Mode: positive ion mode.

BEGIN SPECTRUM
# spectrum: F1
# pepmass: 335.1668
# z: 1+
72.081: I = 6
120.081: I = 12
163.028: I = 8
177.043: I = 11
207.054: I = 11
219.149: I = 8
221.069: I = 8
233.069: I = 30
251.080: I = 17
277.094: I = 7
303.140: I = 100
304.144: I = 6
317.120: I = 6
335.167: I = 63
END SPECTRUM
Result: Neutral losses: CH4O to 303.140. Low-mass fragments fit 120.081 C8H10N+, 72.081 C4H10N+. tR 1.7 min.

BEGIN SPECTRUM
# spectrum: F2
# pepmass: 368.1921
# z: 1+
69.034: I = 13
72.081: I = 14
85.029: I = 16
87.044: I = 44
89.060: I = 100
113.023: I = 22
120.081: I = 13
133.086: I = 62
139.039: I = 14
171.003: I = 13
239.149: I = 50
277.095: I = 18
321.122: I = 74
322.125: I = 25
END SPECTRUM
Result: Neutral losses: C5H7NO3 to 239.149. Low-mass fragments fit 139.039 C7H7O3+, 120.081 C8H10N+, 113.023 C5H5O3+, 89.060 C4H9O2+, 87.044 C4H7O2+, 85.029 C4H5O2+, 72.081 C4H10N+, 69.034 C4H5O+. Often a marker: 89.060 (polyethylene glycol unit); isomers are possible. tR 1.7 min.

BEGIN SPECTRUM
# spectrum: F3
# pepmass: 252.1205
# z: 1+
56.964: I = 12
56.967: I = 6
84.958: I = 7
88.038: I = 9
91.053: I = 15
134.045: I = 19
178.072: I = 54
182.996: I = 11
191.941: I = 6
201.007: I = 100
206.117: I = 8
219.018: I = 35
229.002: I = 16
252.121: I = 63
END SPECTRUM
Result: Composition C11H19NNaO4+; not identified further. Another ion of the same compound would help confirm this. Much of the strong signal is not assigned to this ion. tR 1.7 min.

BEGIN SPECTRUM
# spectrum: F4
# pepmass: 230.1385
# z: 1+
56.965: I = 36
57.070: I = 100 (C4H9+)
82.065: I = 32 (C5H8N+)
84.960: I = 25
86.096: I = 23 (C5H12N+)
128.070: I = 26 (C6H10NO2+)
134.045: I = 26 (C4H8NO4+ (C7H12 lost))
142.086: I = 23 (C7H12NO2+ (C4H8O2 lost))
146.081: I = 48 (C6H12NO3+ (C5H8O lost))
158.096: I = 31 (C11H12N+ (H8O4 lost))
189.043: I = 25
201.007: I = 42
202.010: I = 24
230.139: I = 23 (precursor)
END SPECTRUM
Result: Ion C11H20NO4+, likely [M+H]+ of C11H19NO4; structure open. tR 1.8 min.

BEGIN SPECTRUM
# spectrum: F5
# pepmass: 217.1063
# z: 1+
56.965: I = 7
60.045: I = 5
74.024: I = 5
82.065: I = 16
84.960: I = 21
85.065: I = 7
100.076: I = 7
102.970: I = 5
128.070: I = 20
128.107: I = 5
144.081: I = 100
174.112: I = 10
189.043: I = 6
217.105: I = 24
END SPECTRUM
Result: Low-mass fragments fit 100.076 C5H10NO+, 85.065 C5H9O+, 82.065 C5H8N+. tR 1.6 min.

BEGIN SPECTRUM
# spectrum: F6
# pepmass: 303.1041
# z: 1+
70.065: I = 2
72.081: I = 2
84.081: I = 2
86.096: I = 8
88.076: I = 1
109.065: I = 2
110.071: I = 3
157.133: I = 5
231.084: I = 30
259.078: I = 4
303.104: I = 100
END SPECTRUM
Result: Formula candidates: C9H15N6O6+ (score 0.16, explains 73%). Low-mass fragments fit 110.071 C5H8N3+, 109.065 C7H9O+, 86.096 C5H12N+, 84.081 C5H10N+, 72.081 C4H10N+, 70.065 C4H8N+. Often a marker: 86.096 (leucine or isoleucine immonium); isomers are possible. tR 1.8 min.

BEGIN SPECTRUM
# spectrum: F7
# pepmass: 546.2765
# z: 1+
70.065: I = 62 (C4H8N+)
74.060: I = 6 (C3H8NO+)
86.096: I = 7 (C5H12N+)
128.107: I = 10 (C7H14NO+)
173.128: I = 27 (C8H17N2O2+)
201.123: I = 18 (C9H17N2O3+)
245.113: I = 100 (C10H17N2O5+)
346.162: I = 8
END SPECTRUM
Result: Best ion formula, uncertain: C23H40N5O10+. This spectrum alone may not be enough to confirm it. tR 1.8 min.

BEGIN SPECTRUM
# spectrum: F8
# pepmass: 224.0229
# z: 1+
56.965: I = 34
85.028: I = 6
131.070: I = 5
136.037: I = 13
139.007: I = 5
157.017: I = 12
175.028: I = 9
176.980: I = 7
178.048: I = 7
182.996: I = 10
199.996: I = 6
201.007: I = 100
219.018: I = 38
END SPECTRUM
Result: Probably not a sample metabolite as such: calcium adduct ion, CaC8H10NO4+. tR 1.6 min.

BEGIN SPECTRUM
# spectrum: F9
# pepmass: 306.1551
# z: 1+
60.045: I = 20 (C2H6NO+)
74.060: I = 29 (C3H8NO+)
82.065: I = 83 (C5H8N+)
83.049: I = 19 (C5H7O+)
86.096: I = 29 (C5H12N+)
100.076: I = 57 (C5H10NO+)
112.076: I = 29 (C6H10NO+)
128.071: I = 61 (C6H10NO2+)
142.086: I = 43 (C7H12NO2+)
177.050: I = 23
188.071: I = 51 (C11H10NO2+)
200.092: I = 100 (C9H14NO4+)
205.097: I = 27
260.113: I = 42 (C11H18NO6+ (C2H6O lost))
END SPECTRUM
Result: Ion C13H24NO7+, likely [M+H]+ of C13H23NO7; structure open. tR 1.8 min.

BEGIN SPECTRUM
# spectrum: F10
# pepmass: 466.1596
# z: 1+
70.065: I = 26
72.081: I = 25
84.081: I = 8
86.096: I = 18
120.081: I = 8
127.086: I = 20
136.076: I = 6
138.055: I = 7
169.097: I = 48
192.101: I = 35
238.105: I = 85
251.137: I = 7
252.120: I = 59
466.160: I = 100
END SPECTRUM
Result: Formula candidates: C24H24N3O7+ (score 0.56, explains 94%). If right, neutral C24H23N3O7, [M+H]+. Assuming C24H24N3O7+: peaks explained: 192.101 C11H14NO2+, 169.097 C8H13N2O2+, 138.055 C7H8NO2+, 136.076 C8H10NO+, 127.086 C6H11N2O+, 120.081 C8H10N+, 86.096 C5H12N+, 84.081 C5H10N+, 72.081 C4H10N+, 70.065 C4H8N+. tR 1.8 min.

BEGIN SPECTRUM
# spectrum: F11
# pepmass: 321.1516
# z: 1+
70.065: I = 5
72.080: I = 11
86.096: I = 7
188.071: I = 4
303.141: I = 100 (C12H24NaO7+ (H2O lost))
304.144: I = 5
321.152: I = 61 (precursor)
END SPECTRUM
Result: Best ion formula, uncertain: C12H26NaO8+. Another ion of the same compound would help confirm this. tR 1.8 min.

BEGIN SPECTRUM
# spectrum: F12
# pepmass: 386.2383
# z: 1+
70.065: I = 100
72.081: I = 32
84.044: I = 21
84.081: I = 25
86.096: I = 47
87.044: I = 40 (C4H7O2+)
89.060: I = 80 (C4H9O2+)
103.039: I = 100 (C4H7O3+)
116.070: I = 36
133.086: I = 69
171.003: I = 46
177.050: I = 29
215.139: I = 29
341.182: I = 52 (C14H29O9+ (C2H7N lost))
END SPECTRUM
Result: Composition C16H36NO9+; not identified further. This scan alone may not settle the call. tR 1.8 min.

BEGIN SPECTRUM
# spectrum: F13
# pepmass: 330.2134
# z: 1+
70.065: I = 8 (C4H8N+)
86.096: I = 7 (C5H12N+)
87.044: I = 100 (C4H7O2+)
89.060: I = 11 (C4H9O2+)
116.071: I = 20 (C5H10NO2+)
131.070: I = 8 (C6H11O3+)
175.096: I = 25 (C8H15O4+)
187.144: I = 18
215.139: I = 4
263.149: I = 5 (C12H23O6+ (CH9NO2 lost))
END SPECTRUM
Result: Best ion formula, uncertain: C13H32NO8+. Another ion of the same compound would help confirm this. tR 1.8 min.

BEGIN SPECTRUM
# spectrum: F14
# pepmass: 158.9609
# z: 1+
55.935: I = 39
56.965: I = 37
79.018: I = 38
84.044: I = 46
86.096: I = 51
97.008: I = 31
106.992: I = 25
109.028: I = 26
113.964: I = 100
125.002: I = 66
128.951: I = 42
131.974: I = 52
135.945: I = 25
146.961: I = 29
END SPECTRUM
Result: Reads as inorganic or metal-containing ion. tR 1.8 min.

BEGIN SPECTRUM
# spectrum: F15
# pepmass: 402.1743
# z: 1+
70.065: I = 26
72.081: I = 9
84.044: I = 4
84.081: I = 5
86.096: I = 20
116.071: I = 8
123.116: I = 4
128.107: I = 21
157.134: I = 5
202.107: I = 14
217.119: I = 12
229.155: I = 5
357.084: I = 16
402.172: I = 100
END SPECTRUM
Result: Low-mass fragments fit 157.134 C8H17N2O+, 128.107 C7H14NO+, 123.116 C9H15+, 116.071 C5H10NO2+, 86.096 C5H12N+, 84.081 C5H10N+, 84.044 C4H6NO+, 72.081 C4H10N+, 70.065 C4H8N+. Often a marker: 86.096 (leucine or isoleucine immonium), 84.081 (lysine or pipecolate immonium), 84.044 (glutamate or glutamine fragment); isomers are possible. tR 1.7 min.

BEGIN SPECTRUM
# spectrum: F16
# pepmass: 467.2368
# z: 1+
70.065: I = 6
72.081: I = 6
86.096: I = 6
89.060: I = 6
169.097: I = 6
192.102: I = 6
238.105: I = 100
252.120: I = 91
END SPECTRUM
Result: Formula candidates: C23H35N2O8+ (score 0.09, explains 90%). Low-mass fragments fit 169.097 C8H13N2O2+, 89.060 C4H9O2+, 86.096 C5H12N+, 72.081 C4H10N+, 70.065 C4H8N+. tR 1.8 min.

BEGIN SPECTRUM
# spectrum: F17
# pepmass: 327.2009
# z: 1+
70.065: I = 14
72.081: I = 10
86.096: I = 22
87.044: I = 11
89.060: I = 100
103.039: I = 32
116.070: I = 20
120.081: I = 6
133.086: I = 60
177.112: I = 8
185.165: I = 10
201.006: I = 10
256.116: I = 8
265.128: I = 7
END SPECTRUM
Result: Formula candidates: C15H27N4O4+ (score 0.51, explains 86%). If right, neutral C15H26N4O4, [M+H]+. Assuming C15H27N4O4+: fragments: 185.165 C10H21N2O+, 120.081 C8H10N+, 116.070 C5H10NO2+, 103.039 C4H7O3+, 87.044 C4H7O2+, 86.096 C5H12N+, 72.081 C4H10N+, 70.065 C4H8N+. tR 1.8 min.

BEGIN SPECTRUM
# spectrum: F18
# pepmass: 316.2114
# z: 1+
72.081: I = 33 (C4H10N+)
81.070: I = 7 (C6H9+)
84.081: I = 12 (C5H10N+)
86.096: I = 13 (C5H12N+)
87.044: I = 78 (C4H7O2+)
102.091: I = 100 (C5H12NO+)
116.070: I = 16 (C5H10NO2+)
123.117: I = 22 (C9H15+)
149.060: I = 9 (C9H9O2+)
171.149: I = 24
173.128: I = 9
175.096: I = 18 (C8H15O4+)
199.144: I = 10
316.211: I = 48 (precursor)
END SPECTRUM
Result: Ion C16H30NO5+, likely [M+H]+ of C16H29NO5; structure open. tR 1.8 min.
Chance of each structure for C16H29NO5 [M+H]+: 0.14 COC(=O)CCC(=O)OCCN1C(C)(C)CC(O)CC1(C)C; 0.12 CC1(C)CC(OC(=O)CCCC(=O)O)CC(C)(C)N1CCO (in silico); 0.74 something else

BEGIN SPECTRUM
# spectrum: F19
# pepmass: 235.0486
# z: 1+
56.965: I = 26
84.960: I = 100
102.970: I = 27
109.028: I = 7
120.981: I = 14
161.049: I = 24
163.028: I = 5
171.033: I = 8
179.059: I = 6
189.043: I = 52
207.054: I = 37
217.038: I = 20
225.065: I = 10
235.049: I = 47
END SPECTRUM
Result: Probably not a sample metabolite as such: calcium adduct ion, CaC7H15O6+. tR 1.7 min.

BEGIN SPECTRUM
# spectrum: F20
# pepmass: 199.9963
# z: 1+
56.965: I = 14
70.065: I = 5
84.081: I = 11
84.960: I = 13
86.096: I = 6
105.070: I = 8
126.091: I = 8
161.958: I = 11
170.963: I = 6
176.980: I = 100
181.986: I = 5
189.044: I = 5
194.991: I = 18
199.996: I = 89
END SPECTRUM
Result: Reads as inorganic or metal-containing ion. tR 1.8 min.

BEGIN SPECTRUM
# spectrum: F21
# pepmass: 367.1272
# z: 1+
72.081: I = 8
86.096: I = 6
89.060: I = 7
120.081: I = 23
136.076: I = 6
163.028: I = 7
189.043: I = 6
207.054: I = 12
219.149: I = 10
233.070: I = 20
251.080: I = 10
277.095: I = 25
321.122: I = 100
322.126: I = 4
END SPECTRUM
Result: Formula candidates: C12H23N4O7S+ (score 0.26, explains 92%). Neutral losses: CH2O2 to 321.122. Low-mass fragments fit 136.076 C8H10NO+, 120.081 C8H10N+, 89.060 C4H9O2+, 86.096 C5H12N+, 72.081 C4H10N+. Often a marker: 120.081 (phenylalanine immonium); isomers are possible. tR 1.7 min.

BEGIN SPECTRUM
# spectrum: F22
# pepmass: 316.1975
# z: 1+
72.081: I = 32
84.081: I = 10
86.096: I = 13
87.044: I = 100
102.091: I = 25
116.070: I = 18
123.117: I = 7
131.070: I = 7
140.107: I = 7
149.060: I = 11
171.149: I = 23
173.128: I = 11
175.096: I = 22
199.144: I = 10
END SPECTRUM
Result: Formula candidates: C13H26N5O4+ (score 0.37, explains 97%). Low-mass fragments fit 173.128 C8H17N2O2+, 171.149 C9H19N2O+, 140.107 C8H14NO+, 123.117 C9H15+, 116.070 C5H10NO2+, 102.091 C5H12NO+, 87.044 C4H7O2+, 86.096 C5H12N+, 84.081 C5H10N+, 72.081 C4H10N+. tR 1.8 min.

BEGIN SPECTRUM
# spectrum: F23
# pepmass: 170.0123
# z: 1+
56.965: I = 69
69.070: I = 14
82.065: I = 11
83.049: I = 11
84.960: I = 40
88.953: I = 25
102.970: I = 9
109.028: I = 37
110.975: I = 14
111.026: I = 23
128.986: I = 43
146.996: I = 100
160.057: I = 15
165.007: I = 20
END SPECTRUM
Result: Probably not a sample metabolite as such: calcium adduct ion, CaC5H8NO3+. tR 1.7 min.

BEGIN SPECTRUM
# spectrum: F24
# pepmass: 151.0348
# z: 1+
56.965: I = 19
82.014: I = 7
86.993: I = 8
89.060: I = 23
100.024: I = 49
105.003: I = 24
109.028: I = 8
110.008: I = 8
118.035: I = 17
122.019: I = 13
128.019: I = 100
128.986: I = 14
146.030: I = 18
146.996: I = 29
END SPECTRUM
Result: Probably not a sample metabolite as such: magnesium adduct ion, MgC5H7N2O2+. This scan alone may not settle the call. tR 1.9 min.

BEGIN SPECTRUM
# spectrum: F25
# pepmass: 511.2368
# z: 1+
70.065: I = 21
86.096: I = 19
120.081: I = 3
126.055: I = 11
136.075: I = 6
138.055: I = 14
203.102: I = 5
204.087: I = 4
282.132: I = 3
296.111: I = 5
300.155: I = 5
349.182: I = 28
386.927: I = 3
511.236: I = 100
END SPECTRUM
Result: Low-mass fragments fit 138.055 C7H8NO2+, 136.075 C8H10NO+, 126.055 C6H8NO2+, 120.081 C8H10N+, 86.096 C5H12N+, 70.065 C4H8N+. Often a marker: 136.075 (tyrosine immonium), 86.096 (leucine or isoleucine immonium), 70.065 (proline immonium); isomers are possible. tR 1.7 min.

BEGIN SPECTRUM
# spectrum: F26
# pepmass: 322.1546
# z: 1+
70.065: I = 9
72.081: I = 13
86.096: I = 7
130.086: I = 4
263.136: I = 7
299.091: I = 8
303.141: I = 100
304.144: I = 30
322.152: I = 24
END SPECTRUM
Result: Low-mass fragments fit 86.096 C5H12N+, 72.081 C4H10N+, 70.065 C4H8N+. tR 1.7 min.

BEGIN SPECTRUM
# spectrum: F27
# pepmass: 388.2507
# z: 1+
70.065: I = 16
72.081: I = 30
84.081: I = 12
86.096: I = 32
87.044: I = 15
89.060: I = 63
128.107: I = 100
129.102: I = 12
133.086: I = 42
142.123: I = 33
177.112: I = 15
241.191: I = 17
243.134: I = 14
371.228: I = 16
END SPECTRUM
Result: Formula candidates: C20H38NO4S+ (score 0.70, explains 70%). Assuming C20H38NO4S+: fragment formulas: 142.123 C8H16NO+, 128.107 C7H14NO+, 87.044 C4H7O2+, 86.096 C5H12N+, 84.081 C5H10N+, 72.081 C4H10N+, 70.065 C4H8N+. tR 1.7 min.

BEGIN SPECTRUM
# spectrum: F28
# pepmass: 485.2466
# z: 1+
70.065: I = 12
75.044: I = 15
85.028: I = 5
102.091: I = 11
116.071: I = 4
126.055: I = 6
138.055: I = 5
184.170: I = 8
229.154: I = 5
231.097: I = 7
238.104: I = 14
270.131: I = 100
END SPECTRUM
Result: Low-mass fragments fit 126.055 C6H8NO2+, 102.091 C5H12NO+, 75.044 C3H7O2+, 70.065 C4H8N+. tR 1.8 min.

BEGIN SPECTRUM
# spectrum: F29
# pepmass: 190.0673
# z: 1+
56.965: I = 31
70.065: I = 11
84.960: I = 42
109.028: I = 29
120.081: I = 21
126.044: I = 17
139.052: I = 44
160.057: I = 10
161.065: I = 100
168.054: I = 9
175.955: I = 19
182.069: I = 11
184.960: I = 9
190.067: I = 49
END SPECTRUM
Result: Not annotated. tR 1.9 min.

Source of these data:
Source: Homo sapiens
Acquired on: Q Exactive
Study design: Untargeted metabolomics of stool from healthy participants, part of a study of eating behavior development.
Method: C18 RP-UHPLC, Q Exactive, positive mode
Clinical group: healthy
Extract: ethanol-water (9:1)
Material: stool
Data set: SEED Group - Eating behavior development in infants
